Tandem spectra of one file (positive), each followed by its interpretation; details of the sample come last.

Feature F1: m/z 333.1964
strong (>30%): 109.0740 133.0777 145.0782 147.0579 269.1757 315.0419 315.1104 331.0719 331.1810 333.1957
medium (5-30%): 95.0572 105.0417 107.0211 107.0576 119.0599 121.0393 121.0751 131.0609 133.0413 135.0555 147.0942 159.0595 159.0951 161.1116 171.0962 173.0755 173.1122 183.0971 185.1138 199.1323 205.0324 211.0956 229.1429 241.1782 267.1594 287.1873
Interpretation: Fragments with one fitting formula: 131.0609 C8H7N2+, 121.0393 C6H5N2O+, 119.0599 C7H7N2+. RT 3.8 min.

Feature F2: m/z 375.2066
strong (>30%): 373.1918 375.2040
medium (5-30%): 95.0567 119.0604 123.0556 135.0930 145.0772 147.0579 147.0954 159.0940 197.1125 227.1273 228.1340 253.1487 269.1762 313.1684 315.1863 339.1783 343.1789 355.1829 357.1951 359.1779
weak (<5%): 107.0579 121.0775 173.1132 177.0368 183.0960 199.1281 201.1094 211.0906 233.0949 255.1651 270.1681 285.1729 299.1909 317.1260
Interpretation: Tentative formulas, best first: C24H27N2O2+, score 0.60. If right, neutral C24H26N2O2, [M+H]+. Under C24H27N2O2+: fragments: 357.1951 C24H25N2O+, 315.1863 C22H23N2+, 123.0556 C6H7N2O+, 119.0604 C7H7N2+. Neutral losses: H2O to 357.1951. RT 3.8 min.

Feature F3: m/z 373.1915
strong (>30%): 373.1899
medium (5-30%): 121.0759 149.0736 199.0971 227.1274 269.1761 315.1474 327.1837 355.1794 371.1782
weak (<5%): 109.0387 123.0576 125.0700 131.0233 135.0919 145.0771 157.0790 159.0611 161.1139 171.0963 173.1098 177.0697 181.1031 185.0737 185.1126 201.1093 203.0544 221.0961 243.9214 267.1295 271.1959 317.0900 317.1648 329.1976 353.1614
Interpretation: Neutral losses: H2O to 355.1794. Fragments with one fitting formula: 135.0919 C8H11N2+, 121.0759 C7H9N2+. RT 3.8 min.

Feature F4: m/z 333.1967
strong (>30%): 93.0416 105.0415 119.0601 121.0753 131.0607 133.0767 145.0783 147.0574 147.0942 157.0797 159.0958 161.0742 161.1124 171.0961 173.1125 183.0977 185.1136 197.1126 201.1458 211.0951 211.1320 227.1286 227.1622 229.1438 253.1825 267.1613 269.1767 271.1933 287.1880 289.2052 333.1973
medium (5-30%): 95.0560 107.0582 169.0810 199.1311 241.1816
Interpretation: Neutral losses: CO2 to 289.2052. Fragments with one fitting formula: 131.0607 C8H7N2+, 119.0601 C7H7N2+. RT 3.8 min.

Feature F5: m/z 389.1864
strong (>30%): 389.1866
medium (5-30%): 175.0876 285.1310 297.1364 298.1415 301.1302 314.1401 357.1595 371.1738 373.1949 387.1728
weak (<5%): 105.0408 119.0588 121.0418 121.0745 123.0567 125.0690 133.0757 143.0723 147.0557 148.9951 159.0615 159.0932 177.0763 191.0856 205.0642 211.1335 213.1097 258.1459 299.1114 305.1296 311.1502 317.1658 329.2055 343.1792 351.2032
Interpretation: Tentative composition C24H25N2O3+. A better scan would help confirm this. RT 3.8 min.

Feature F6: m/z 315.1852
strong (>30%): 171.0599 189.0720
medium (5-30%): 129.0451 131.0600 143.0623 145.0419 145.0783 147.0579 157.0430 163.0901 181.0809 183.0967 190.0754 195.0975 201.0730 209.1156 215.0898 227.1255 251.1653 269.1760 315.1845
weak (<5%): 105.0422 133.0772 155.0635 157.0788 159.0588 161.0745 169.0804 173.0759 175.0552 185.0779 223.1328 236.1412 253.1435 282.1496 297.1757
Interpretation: Fragments with one fitting formula: 131.0600 C8H7N2+, 129.0451 C8H5N2+. RT 3.8 min.

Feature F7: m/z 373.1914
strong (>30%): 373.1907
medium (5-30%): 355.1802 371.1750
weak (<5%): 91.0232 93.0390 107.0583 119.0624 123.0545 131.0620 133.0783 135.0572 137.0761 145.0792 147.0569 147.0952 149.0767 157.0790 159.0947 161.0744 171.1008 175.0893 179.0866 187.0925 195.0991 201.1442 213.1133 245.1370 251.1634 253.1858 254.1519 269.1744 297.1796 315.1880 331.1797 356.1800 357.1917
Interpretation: Neutral losses: H2O to 355.1802, C2H2O to 331.1797. RT 3.9 min.

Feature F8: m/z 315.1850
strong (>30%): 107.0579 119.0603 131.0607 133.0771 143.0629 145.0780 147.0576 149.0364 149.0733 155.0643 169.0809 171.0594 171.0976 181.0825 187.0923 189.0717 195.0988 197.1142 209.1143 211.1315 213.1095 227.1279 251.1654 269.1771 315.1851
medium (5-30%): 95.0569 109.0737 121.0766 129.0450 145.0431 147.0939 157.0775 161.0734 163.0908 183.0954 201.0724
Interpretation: Fragments with one fitting formula: 131.0607 C8H7N2+, 129.0450 C8H5N2+, 119.0603 C7H7N2+. RT 3.9 min.

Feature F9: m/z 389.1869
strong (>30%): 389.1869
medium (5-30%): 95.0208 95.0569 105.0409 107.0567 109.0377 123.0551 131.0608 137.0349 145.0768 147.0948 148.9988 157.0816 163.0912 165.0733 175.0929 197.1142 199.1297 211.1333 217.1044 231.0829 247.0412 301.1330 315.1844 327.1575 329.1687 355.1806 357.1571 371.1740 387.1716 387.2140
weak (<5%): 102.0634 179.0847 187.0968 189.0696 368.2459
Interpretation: Tentative composition C24H25N2O3+. A better scan would help confirm this. RT 3.9 min.

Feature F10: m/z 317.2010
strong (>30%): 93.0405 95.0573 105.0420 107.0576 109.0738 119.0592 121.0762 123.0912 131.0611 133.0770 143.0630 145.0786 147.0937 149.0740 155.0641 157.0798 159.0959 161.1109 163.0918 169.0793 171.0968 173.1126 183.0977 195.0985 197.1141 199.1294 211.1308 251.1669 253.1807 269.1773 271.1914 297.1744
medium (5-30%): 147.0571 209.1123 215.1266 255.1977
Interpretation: Fragments with one fitting formula: 123.0912 C7H11N2+, 121.0762 C7H9N2+. RT 3.9 min.

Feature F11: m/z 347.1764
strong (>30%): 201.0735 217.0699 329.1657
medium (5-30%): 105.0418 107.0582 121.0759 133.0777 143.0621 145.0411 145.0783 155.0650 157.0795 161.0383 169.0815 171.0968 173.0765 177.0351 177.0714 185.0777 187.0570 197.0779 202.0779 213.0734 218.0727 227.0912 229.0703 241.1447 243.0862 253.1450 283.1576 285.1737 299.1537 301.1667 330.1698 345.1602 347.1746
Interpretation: Neutral losses: H2O to 329.1657. Fragments with one fitting formula: 121.0759 C7H9N2+. RT 3.9 min.

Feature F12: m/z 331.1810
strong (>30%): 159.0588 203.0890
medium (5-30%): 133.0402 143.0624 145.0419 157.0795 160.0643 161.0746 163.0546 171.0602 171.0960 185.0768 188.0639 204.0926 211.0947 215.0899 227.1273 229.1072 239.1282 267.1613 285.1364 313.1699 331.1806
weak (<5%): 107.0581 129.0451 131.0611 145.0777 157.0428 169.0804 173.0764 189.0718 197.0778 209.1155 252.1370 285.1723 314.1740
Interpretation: Neutral losses: H2O to 313.1699. Fragments with one fitting formula: 163.0546 C13H7+. RT 4.0 min.

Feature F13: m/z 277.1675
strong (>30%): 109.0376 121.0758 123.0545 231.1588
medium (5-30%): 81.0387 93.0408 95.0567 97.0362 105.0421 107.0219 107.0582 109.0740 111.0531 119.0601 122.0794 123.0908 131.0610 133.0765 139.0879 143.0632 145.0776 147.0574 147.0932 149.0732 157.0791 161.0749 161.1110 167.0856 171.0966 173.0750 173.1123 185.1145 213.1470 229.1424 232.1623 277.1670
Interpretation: Fragments with one fitting formula: 133.0765 C8H9N2+, 121.0758 C7H9N2+, 119.0601 C7H7N2+. RT 4.0 min.

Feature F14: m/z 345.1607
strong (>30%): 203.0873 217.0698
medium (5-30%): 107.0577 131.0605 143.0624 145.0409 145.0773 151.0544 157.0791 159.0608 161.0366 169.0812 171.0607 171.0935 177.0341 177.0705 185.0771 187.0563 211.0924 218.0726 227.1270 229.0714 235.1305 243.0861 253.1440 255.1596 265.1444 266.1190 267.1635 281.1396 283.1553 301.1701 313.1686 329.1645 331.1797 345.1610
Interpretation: Fragments with one fitting formula: 151.0544 C12H7+, 131.0605 C8H7N2+. RT 4.0 min.

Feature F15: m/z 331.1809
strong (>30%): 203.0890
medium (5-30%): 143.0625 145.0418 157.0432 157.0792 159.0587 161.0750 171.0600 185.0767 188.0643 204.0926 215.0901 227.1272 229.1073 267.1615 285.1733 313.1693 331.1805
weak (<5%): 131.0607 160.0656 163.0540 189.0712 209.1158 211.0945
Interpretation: Tentative formulas, best first: C14H27N4O3S+, score 0.51. If right, neutral C14H26N4O3S, [M+H]+. Under C14H27N4O3S+: main product ions: 313.1693 C14H25N4O2S+, 161.0750 C6H13N2OS+, 159.0587 C6H11N2OS+, 157.0792 C7H13N2S+, 157.0432 C6H9N2OS+. RT 4.0 min.

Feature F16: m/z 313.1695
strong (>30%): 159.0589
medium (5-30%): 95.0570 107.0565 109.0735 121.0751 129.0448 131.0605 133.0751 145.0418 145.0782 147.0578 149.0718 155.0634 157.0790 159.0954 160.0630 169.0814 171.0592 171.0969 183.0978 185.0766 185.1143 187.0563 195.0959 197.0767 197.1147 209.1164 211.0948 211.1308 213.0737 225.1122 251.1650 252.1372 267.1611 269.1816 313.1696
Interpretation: Fragments with one fitting formula: 131.0605 C8H7N2+, 129.0448 C8H5N2+. RT 4.0 min.

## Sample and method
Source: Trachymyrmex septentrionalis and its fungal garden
Mass spectrometer: impact HD
Extract: dichloromethane:methanol 2:1
Latitude and longitude as deposited: 39.78 N, 74.63 W
Material: fungus garden
Title: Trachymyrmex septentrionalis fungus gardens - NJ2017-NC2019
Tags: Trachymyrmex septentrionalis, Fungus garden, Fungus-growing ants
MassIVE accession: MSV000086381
